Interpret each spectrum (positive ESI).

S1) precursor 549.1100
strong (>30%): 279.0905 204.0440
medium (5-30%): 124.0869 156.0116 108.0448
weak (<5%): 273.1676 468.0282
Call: Candidate ion formulas, none certain: C23H25N4O8S2+ (score 0.13, explains 83%). Small ions: 124.0869 C6H10N3+, 108.0448 C6H6NO+. Observed at 1.9 min.

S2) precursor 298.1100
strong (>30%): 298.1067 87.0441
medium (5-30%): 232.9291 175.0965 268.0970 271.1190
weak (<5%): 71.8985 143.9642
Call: Candidate ion formulas, none certain: C14H20NO4S+ (score 0.16, explains 45%). Small ions: 87.0441 C4H7O2+. Observed at 3.5 min.

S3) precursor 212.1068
strong (>30%): 212.1072 [C14H14NO+ (precursor)]
medium (5-30%): 184.1122 [C13H14N+ loss of CO]
weak (<5%): 113.9635 88.9526 131.9735 88.0758 188.7889
Call: Tentative composition C14H14NO+. (p = 0.78). Observed at 3.7 min.

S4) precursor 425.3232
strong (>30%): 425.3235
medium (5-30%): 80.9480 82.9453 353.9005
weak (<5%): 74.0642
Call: The ion is C23H46NaO5+. This ion alone may not settle the call. Observed at 3.9 min.

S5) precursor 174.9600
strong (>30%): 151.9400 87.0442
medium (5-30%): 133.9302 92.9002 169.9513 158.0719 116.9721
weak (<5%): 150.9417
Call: Reads as inorganic or metal-containing ion. (p = 0.80). Observed at 5.1 min.

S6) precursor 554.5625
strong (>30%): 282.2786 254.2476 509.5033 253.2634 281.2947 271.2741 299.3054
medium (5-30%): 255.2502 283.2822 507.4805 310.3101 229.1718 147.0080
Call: Candidate ion formulas, none certain: C34H72N3O2+ (score 0.15, explains 80%). Observed at 6.5 min.

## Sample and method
Instrument: Q Exactive
Preparation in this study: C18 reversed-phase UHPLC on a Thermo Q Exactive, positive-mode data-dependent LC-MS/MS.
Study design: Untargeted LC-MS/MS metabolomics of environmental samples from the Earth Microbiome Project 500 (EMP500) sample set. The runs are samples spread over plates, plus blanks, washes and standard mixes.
Material: standard mix
Run type: standard
Method: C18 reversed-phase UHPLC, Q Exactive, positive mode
Dataset: EMP 500 Metabolomics
Keywords: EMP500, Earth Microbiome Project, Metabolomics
